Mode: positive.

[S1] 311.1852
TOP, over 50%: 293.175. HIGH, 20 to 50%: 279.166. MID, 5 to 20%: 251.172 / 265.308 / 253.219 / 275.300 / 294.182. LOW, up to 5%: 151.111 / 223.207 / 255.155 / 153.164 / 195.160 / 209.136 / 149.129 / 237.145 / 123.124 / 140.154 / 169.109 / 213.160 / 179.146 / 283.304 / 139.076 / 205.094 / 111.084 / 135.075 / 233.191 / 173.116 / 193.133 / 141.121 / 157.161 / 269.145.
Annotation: Mass differences fit H2O to 293.175. Candidate ion formulas, none certain: C18H23N4O+ (score 0.19, explains 38%). Retention 377 s.

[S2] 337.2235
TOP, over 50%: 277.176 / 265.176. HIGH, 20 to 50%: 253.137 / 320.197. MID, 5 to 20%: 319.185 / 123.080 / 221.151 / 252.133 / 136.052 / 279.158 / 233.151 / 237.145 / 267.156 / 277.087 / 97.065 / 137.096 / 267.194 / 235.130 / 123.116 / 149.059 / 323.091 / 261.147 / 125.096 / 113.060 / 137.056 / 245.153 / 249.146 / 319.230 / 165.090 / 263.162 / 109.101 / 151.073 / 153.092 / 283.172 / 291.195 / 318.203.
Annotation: Mass differences fit NH3 to 320.197. Fragments with one fitting formula: 123.116 C9H15+, 109.101 C8H13+. Retention 378 s.

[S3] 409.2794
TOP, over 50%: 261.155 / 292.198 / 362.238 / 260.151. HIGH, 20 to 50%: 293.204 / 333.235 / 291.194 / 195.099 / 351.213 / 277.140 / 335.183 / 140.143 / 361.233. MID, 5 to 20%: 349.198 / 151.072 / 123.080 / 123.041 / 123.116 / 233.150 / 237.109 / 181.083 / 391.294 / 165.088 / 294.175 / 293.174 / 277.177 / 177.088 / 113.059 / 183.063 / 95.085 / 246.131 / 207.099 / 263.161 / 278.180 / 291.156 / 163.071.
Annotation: Fragments with one fitting formula: 140.143 C9H18N+, 123.116 C9H15+, 95.085 C7H11+. Retention 383 s.

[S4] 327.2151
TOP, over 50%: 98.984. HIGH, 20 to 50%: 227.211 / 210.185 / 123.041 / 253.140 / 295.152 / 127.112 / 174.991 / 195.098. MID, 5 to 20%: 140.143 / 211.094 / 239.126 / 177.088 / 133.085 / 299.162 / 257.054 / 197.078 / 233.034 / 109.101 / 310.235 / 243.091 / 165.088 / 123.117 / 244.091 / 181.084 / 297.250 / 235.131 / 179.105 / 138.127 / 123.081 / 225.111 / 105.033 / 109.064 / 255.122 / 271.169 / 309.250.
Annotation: Fragments with one fitting formula: 140.143 C9H18N+, 123.117 C9H15+, 109.101 C8H13+. Retention 384 s.

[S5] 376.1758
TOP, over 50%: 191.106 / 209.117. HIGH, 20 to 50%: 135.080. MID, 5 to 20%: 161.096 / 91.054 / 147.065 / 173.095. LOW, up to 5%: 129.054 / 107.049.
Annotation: C20H26NO6+; most likely C20H22O6 as [M+NH4]+. No structure assigned. Confidence 0.81. Retention 386 s.

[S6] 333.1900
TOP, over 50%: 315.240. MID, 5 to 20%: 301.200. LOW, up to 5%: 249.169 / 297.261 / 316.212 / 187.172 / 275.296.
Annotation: Composition C17H25N4O3+; not identified further. A better scan would help confirm this. Some main peaks are unassigned, so the spectrum may be mixed. Retention 389 s.

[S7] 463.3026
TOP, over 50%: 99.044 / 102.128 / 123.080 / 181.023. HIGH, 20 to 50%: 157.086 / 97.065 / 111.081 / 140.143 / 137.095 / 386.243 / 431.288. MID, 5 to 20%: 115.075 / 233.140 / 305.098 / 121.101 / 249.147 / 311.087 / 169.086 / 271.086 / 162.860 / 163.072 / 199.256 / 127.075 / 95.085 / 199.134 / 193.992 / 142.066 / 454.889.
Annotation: Fragments with one fitting formula: 140.143 C9H18N+, 121.101 C9H13+, 102.128 C6H16N+. Retention 396 s.

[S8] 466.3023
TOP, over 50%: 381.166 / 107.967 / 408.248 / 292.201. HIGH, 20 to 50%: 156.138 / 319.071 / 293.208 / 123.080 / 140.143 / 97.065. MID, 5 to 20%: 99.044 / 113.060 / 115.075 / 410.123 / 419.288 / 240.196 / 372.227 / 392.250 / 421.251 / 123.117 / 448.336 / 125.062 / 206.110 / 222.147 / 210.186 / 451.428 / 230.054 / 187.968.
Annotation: Fragments with one fitting formula: 140.143 C9H18N+, 123.117 C9H15+. Retention 405 s.

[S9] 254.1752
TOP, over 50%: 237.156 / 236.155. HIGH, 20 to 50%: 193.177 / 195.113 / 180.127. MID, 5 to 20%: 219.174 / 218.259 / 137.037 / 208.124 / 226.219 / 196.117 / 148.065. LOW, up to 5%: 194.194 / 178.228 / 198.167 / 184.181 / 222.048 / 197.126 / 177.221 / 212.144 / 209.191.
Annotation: Composition C14H24NO3+; not identified further. A better scan would help confirm this. Some main peaks are unassigned, so the spectrum may be mixed. Retention 408 s.

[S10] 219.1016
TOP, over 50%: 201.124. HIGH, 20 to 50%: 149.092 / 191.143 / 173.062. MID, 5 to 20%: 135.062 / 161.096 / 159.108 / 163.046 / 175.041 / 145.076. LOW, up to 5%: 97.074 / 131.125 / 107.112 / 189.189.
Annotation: Composition C13H15O3+; not identified further. A better scan would help confirm this. Some main peaks are unassigned, so the spectrum may be mixed. Retention 415 s.

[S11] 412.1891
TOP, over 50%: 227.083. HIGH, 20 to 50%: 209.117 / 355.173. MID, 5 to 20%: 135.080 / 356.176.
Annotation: [M+NH4]+ of C21H27ClO5, probably CC(C)(c1ccc(OCC(O)CO)cc1)c1ccc(OCC(O)CCl)cc1. Class: Benzene and substituted derivatives. A better scan would help confirm this. Confidence 0.70. Retention 415 s.
Candidates for C21H27ClO5 [M+NH4]+, with the chance of each: CC(C)(c1ccc(OCC(O)CO)cc1)c1ccc(OCC(O)CCl)cc1, p=70% | other, p=30%

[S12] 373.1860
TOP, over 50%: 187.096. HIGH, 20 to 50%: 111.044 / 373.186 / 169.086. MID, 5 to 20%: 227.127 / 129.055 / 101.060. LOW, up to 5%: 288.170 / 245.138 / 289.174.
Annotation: The ion at 187.096 would be the monomer if this is a proton-bound dimer. Mass differences fit C6H10O4 to 227.127. Candidate ion formulas, none certain: C18H29O8+ (score 0.58, explains 96%); C19H25N4O4+ (score 0.40, explains 96%). Top candidate: [M+H]+ of C18H28O8. Under C18H29O8+: main product ions: 187.096 C9H15O4+, 111.044 C6H7O2+. Retention 426 s.

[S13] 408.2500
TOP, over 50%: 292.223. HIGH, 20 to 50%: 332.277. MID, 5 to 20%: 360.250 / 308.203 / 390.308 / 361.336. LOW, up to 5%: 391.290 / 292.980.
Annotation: Candidate ion formulas, none certain: C19H39NO6P+ (score 0.14, explains 53%). Retention 428 s.

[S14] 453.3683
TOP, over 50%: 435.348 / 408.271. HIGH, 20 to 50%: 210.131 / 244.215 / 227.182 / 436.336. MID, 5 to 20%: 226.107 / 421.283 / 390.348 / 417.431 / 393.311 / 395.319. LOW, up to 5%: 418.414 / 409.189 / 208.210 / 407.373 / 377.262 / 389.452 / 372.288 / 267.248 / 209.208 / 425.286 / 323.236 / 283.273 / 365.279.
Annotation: Ion formula probably C26H49N2O4+. A better scan would help confirm this. Some main peaks are unassigned, so the spectrum may be mixed. Retention 440 s.

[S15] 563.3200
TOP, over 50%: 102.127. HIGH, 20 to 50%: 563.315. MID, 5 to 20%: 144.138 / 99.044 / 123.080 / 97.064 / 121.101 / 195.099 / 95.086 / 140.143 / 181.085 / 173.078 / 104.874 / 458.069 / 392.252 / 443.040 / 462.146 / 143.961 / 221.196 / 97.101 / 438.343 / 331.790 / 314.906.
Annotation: Fragments with one fitting formula: 121.101 C9H13+, 102.127 C6H16N+, 95.086 C7H11+. Retention 446 s.

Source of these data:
Source: Homo sapiens
Mass spectrometer: LTQ Orbitrap Velos
Method: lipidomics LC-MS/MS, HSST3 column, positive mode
Time: 12 h
Treatment: icMERS-CoV infection
Material: primary lung fibroblasts
Data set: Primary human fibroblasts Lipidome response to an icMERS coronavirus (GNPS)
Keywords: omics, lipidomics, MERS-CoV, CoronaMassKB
